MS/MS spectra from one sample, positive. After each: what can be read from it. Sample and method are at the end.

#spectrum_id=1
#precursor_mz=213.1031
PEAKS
46.0649 (Intensität 7)
58.0644 (Intensität 8) (C3H8N+)
103.0504 (Intensität 7)
140.0499 (Intensität 11) (C10H6N+ (C3H7NO lost))
142.0663 (Intensität 8)
144.0815 (Intensität 8) (C10H10N+ (C3H3NO lost))
169.0759 (Intensität 54) (C11H9N2+ (C2H4O lost))
170.0829 (Intensität 43)
198.0797 (Intensität 30) (C12H10N2O+•)
213.1025 (Intensität 100) (C13H13N2O+ (precursor))
END
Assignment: Likely Harmine, COc1ccc2c(c1)[nH]c1c(C)nccc12 (C13H12N2O, [M+H]+). Class: Harmala alkaloids. RT = 1304 s.
Candidates for C13H12N2O [M+H]+, with the chance of each: Harmine, COc1ccc2c(c1)[nH]c1c(C)nccc12 (83%); none of these (17%)

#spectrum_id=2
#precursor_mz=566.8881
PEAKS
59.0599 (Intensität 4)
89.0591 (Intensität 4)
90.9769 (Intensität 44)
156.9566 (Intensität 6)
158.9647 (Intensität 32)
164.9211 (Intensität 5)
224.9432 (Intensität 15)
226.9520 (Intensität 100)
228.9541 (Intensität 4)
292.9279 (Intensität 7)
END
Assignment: Reads as inorganic or metal-containing ion. RT = 1304 s

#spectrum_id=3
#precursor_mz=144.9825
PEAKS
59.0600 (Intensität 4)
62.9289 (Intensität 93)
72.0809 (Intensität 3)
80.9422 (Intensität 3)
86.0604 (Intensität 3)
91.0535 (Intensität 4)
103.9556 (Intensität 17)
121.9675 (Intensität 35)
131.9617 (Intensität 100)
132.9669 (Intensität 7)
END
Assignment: Reads as inorganic or metal-containing ion. RT = 1305 s

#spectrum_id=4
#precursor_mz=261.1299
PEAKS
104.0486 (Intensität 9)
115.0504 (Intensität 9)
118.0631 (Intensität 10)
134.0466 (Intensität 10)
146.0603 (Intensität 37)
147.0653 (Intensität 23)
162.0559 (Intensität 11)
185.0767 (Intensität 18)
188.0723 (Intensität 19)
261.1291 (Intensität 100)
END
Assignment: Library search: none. No confident formula. RT = 1305 s

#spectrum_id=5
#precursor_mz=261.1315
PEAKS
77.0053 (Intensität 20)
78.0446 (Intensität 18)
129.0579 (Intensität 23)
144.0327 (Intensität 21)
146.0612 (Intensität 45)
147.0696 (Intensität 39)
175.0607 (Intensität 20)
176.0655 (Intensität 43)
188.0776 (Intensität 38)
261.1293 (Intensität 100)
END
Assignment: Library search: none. No confident formula. RT = 1306 s

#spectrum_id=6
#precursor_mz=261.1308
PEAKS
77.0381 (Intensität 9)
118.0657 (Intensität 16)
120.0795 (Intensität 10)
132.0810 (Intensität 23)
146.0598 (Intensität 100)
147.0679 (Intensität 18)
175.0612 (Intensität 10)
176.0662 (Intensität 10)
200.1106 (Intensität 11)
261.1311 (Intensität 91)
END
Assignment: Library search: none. No confident formula. Fragments with one fitting formula: 132.0810 C9H10N+, 77.0381 C6H5+. RT = 1306 s

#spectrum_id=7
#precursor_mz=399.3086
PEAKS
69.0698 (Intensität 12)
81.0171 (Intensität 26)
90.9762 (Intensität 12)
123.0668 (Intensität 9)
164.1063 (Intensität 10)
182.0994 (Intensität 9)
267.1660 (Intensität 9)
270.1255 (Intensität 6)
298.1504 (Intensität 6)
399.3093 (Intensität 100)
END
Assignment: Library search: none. No confident formula. Fragments with one fitting formula: 123.0668 C5H7N4+, 69.0698 C5H9+. RT = 1306 s

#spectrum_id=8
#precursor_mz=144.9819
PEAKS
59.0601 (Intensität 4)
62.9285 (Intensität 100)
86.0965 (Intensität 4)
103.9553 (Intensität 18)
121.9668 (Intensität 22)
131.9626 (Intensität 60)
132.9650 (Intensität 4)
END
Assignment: Reads as inorganic or metal-containing ion. RT = 1307 s

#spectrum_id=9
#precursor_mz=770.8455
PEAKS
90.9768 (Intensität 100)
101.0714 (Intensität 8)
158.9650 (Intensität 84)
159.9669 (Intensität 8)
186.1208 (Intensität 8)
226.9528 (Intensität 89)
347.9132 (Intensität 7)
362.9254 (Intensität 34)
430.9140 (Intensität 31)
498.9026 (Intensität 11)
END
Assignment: Likely salt cluster ion: C8H15O23P2Na10+. A better scan would help confirm this. RT = 1307 s

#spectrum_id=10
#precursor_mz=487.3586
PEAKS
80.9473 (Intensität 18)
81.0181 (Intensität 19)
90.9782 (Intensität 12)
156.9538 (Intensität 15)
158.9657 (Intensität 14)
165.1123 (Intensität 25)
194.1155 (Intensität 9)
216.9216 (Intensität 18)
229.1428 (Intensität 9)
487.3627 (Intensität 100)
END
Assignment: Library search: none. No confident formula. Fragments with one fitting formula: 165.1123 C7H17O4+. RT = 1307 s

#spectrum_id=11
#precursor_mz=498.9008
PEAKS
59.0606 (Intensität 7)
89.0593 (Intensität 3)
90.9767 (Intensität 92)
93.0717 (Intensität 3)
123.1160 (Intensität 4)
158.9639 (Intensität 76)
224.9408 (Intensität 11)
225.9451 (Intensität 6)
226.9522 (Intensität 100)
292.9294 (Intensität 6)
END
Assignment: Likely salt cluster ion: C7H3O10F6Na6+. RT = 1308 s

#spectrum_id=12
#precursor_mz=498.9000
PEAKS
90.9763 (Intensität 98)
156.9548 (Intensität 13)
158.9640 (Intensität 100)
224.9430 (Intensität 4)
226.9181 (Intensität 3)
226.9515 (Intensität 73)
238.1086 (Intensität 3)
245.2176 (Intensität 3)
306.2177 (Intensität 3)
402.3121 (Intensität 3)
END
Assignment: Likely salt cluster ion: C7H3O10F6Na6+. RT = 1308 s

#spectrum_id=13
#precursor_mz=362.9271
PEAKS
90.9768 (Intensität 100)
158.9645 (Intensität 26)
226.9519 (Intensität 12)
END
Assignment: Reads as inorganic or metal-containing ion. RT = 1309 s

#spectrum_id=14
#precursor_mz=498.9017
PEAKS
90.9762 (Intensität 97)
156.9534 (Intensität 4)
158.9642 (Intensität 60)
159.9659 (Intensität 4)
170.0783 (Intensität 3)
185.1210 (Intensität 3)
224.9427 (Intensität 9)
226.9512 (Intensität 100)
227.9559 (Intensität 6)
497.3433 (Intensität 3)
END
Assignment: Likely salt cluster ion: C7H3O10F6Na6+. RT = 1309 s

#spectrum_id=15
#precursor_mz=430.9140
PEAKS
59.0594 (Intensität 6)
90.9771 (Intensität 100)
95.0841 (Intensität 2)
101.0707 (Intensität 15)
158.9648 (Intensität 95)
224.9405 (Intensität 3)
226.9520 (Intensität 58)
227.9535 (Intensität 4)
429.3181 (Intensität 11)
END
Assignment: Likely salt cluster ion: C6H6O12Na7+. RT = 1309 s

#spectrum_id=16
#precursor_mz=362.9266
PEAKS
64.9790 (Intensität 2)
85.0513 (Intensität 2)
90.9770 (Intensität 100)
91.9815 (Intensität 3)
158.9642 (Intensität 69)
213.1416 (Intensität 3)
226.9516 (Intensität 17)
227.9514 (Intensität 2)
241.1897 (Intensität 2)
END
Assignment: Likely salt cluster ion: C5H5O10Na6+. RT = 1309 s

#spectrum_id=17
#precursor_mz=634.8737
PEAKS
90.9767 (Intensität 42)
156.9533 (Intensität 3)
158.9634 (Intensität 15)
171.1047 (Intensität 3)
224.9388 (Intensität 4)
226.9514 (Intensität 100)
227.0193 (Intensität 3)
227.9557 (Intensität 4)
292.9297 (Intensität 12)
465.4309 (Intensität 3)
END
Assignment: Reads as inorganic or metal-containing ion. RT = 1310 s

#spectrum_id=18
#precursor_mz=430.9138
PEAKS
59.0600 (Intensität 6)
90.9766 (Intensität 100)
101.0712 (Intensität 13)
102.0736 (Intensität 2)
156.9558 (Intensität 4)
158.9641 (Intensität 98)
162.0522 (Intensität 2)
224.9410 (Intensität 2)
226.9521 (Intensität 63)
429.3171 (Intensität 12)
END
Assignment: Likely salt cluster ion: C6H6O12Na7+. RT = 1310 s

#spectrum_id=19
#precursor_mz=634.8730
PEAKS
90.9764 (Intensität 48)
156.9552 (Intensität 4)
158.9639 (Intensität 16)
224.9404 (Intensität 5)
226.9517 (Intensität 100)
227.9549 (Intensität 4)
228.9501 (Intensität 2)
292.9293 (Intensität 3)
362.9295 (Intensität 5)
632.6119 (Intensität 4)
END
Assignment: Reads as inorganic or metal-containing ion. RT = 1310 s

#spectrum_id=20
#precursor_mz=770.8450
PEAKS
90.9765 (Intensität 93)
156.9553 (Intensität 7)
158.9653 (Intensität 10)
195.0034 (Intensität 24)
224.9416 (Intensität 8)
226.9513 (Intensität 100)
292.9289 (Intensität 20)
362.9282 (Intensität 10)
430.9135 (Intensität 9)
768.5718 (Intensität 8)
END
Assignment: Likely salt cluster ion: C8H15O23P2Na10+. RT = 1310 s

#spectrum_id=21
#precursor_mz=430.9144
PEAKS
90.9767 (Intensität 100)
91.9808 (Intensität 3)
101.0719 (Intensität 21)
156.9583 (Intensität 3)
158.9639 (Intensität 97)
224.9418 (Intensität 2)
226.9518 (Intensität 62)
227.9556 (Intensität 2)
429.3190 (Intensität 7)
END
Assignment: Likely salt cluster ion: C6H6O12Na7+. RT = 1310 s

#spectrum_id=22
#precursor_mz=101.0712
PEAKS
58.0649 (Intensität 11) (C3H8N+ (HNCO lost))
59.0601 (Intensität 100) (C2H7N2+ (C2H2O lost))
60.0468 (Intensität 5)
74.0957 (Intensität 10)
101.0725 (Intensität 4)
END
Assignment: Likely formula C4H8N2O ([M+H]+, ion C4H9N2O+). Class: Carboxylic acids and derivatives. RT = 1311 s.
Candidates for C4H8N2O [M+H]+, with the chance of each: N-(1-aminoethylidene)acetamide, CC(=O)N=C(C)N (20%); N-(methyliminomethyl)acetamide, CN=CNC(C)=O (5%); none of these (75%)

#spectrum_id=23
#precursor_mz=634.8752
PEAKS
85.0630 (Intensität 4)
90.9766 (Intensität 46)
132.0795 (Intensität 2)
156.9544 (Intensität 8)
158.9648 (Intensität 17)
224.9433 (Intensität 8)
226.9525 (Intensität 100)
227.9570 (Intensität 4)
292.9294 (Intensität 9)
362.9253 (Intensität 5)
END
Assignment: Reads as inorganic or metal-containing ion. RT = 1311 s

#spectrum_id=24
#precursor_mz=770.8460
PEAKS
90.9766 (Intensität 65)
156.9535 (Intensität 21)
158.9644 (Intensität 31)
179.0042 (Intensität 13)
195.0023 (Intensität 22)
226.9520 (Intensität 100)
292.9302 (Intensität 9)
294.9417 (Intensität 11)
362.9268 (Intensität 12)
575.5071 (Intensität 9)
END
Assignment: Likely salt cluster ion: C8H15O23P2Na10+. RT = 1311 s

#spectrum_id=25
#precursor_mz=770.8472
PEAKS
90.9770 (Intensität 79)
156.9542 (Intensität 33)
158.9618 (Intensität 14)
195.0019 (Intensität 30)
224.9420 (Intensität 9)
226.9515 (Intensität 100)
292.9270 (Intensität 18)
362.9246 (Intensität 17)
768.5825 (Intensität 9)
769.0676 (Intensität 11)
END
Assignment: Likely salt cluster ion: C8H15O23P2Na10+. A better scan would help confirm this. RT = 1311 s

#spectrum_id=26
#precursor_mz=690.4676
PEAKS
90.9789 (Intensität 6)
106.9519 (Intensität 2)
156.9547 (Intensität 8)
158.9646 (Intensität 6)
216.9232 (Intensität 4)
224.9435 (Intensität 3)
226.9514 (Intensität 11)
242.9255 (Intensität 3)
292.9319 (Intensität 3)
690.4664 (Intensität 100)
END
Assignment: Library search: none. No confident formula. RT = 1314 s

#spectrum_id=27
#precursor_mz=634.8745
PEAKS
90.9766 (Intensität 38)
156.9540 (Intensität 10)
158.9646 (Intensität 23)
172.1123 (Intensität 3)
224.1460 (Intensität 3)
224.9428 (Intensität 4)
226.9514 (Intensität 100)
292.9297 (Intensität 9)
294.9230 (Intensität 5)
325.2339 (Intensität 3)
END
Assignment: Reads as inorganic or metal-containing ion. RT = 1315 s

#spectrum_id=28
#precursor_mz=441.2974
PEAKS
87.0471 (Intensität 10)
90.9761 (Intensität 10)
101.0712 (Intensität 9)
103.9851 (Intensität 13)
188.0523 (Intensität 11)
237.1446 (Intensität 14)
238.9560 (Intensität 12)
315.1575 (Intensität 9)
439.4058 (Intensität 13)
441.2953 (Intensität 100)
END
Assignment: Best ion formula, uncertain: C26H42NaO4+. A better scan would help confirm this. RT = 1315 s

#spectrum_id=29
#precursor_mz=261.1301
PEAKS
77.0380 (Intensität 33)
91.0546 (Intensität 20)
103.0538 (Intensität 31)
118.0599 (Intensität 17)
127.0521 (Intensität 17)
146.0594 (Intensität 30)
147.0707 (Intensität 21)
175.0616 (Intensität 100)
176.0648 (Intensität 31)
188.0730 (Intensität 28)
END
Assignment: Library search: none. No confident formula. Fragments with one fitting formula: 103.0538 C8H7+, 91.0546 C7H7+. Often a marker: 91.0546 (benzyl or tropylium); isomers are possible. RT = 1315 s

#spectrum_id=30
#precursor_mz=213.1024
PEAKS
142.0645 (Intensität 6) (C10H8N+ (C3H5NO lost))
144.0719 (Intensität 6)
144.0788 (Intensität 7)
155.0601 (Intensität 14) (C10H7N2+ (C3H6O lost))
169.0762 (Intensität 57) (C11H9N2+ (C2H4O lost))
170.0839 (Intensität 37) (C11H10N2+•)
171.0863 (Intensität 12)
198.0792 (Intensität 37) (C12H10N2O+•)
199.0810 (Intensität 9)
213.1028 (Intensität 100) (C13H13N2O+ (precursor))
END
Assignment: Likely Harmine, COc1ccc2c(c1)[nH]c1c(C)nccc12 (C13H12N2O, [M+H]+). Class: Harmala alkaloids. RT = 1316 s.
Candidates for C13H12N2O [M+H]+, with the chance of each: Harmine, COc1ccc2c(c1)[nH]c1c(C)nccc12 (86%); none of these (14%)

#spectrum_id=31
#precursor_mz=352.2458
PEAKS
80.9465 (Intensität 71)
81.0180 (Intensität 100) (CH5O4+)
90.9774 (Intensität 62)
94.0274 (Intensität 41)
108.0418 (Intensität 20) (C4H7NNaO+)
123.0412 (Intensität 17) (C5H8NaO2+)
150.0898 (Intensität 23) (C7H13NNaO+)
158.9646 (Intensität 18)
194.1145 (Intensität 57) (C9H17NNaO2+)
216.9272 (Intensität 17)
END
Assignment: Likely formula C18H35NO4 ([M+Na]+, ion C18H35NNaO4+). RT = 1316 s.
Candidates for C18H35NO4 [M+Na]+, with the chance of each: CCCCCCCCC1OOC(CCCCCCCC(N)=O)O1 (in silico) (18%); none of these (82%)

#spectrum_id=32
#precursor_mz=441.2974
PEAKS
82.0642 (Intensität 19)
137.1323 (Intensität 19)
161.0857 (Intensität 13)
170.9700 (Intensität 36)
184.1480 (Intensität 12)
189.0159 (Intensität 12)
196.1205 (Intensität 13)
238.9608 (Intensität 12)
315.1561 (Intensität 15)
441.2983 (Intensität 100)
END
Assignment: Best ion formula, uncertain: C26H42NaO4+. A better scan would help confirm this. RT = 1316 s

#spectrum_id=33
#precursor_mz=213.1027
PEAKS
142.0662 (Intensität 8)
143.0729 (Intensität 5)
144.0722 (Intensität 12)
145.0638 (Intensität 5)
154.0389 (Intensität 4)
155.0612 (Intensität 7) (C10H7N2+ (C3H6O lost))
169.0756 (Intensität 78) (C11H9N2+ (C2H4O lost))
170.0813 (Intensität 35)
198.0797 (Intensität 23) (C12H10N2O+•)
213.1019 (Intensität 100) (C13H13N2O+ (precursor))
END
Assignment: Likely Harmine, COc1ccc2c(c1)[nH]c1c(C)nccc12 (C13H12N2O, [M+H]+). Class: Harmala alkaloids. RT = 1317 s.
Candidates for C13H12N2O [M+H]+, with the chance of each: Harmine, COc1ccc2c(c1)[nH]c1c(C)nccc12 (85%); none of these (15%)

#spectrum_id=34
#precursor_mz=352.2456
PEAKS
80.9465 (Intensität 39)
81.0181 (Intensität 100) (CH5O4+)
90.9762 (Intensität 54)
94.0280 (Intensität 20) (C5H4NO+)
136.0732 (Intensität 12) (C6H11NNaO+)
158.9644 (Intensität 17)
192.1012 (Intensität 11)
194.1150 (Intensität 68) (C9H17NNaO2+)
210.1109 (Intensität 12) (C9H17NNaO3+)
216.9211 (Intensität 14)
END
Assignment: Likely formula C18H35NO4 ([M+Na]+, ion C18H35NNaO4+). RT = 1317 s.
Candidates for C18H35NO4 [M+Na]+, with the chance of each: CCCCCCCCC1OOC(CCCCCCCC(N)=O)O1 (in silico) (18%); none of these (82%)

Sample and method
Organism: Pseudomonas aeruginosa
Mass spectrometer: timsTOF Pro
Sample: medium: LB medium; method: reversed-phase C18 LC-MS, ESI positive, timsTOF Pro; material: bacterial cell pellet; strain: isolate ESP083; extract: methanol; time: grown to OD600 about 2
Dataset: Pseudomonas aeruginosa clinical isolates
